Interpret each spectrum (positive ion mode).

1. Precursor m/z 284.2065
89.0592 37 C4H9O2+
107.0698 3
133.0854 61 C6H13O3+
151.0958 8 C6H15O4+
177.1115 11
195.1222 6 C8H19O5+ (loss of C4H11NO)
239.1482 100 C10H23O6+ (loss of C2H7N)
266.0652 3
266.0995 4
266.1358 3
-> [M+NH4]+ of C12H26O6; best candidate, uncertain: 3,6,9,12,15-Pentaoxaheptadecan-1-ol, CCOCCOCCOCCOCCOCCO. Likely class: Organooxygen compounds. Eluted at 105 s.
Structure candidates for C12H26O6 [M+NH4]+, most likely first: 3,6,9,12,15-Pentaoxaheptadecan-1-ol, CCOCCOCCOCCOCCOCCO, p=0.53; something else, p=0.47

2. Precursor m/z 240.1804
89.0592 13 C4H9O2+
103.0385 19 C4H7O3+
107.0698 3
120.0803 100
133.0855 15
151.0958 3
166.0853 3
177.1116 4 C8H17O4+ (loss of C2H9NO)
195.1222 52 C8H19O5+ (loss of C2H7N)
222.0743 2
222.1110 5
-> The ion is C10H26NO5+. Likely class: Organooxygen compounds. A better scan would help confirm this. Eluted at 98 s.

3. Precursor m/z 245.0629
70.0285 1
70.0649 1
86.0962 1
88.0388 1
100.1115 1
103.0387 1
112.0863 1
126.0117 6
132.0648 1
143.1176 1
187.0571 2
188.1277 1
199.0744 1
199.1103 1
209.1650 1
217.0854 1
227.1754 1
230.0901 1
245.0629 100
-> Fragments with one fitting formula: 103.0387 C4H7O3+, 88.0388 C3H6NO2+, 70.0649 C4H8N+, 70.0285 C3H4NO+. No formula scored well. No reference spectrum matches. Eluted at 100 s.

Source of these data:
Source given for the study: environmental samples
Acquired on: LTQ Orbitrap Elite
Sample: latitude and longitude as deposited: 32.58 N, 117.13 W; method: LC-MS/MS positive mode, LTQ Orbitrap Elite; setting: surf zone; extract: PPL solid-phase extraction; site: Imperial Beach; material: seawater or river water
Dataset: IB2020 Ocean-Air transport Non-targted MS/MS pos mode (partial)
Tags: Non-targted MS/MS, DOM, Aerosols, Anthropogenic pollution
